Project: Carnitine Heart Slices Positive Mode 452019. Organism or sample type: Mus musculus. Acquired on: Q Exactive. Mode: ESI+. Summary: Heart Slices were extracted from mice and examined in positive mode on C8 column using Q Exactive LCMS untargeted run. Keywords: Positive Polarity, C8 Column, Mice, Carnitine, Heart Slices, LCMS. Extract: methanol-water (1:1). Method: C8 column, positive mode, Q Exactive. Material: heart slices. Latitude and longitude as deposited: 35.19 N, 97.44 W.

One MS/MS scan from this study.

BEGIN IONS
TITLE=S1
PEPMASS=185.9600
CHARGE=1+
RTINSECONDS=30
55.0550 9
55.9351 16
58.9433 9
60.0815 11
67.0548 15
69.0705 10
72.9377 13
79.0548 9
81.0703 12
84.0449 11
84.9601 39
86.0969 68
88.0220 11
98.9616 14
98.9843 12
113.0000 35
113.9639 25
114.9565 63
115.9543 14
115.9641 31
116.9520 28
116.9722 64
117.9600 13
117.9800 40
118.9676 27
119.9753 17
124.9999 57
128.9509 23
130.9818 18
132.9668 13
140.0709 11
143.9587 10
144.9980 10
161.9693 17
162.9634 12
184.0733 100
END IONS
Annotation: Reads as inorganic or metal-containing ion. This scan alone may not settle the call. (p = 0.78)
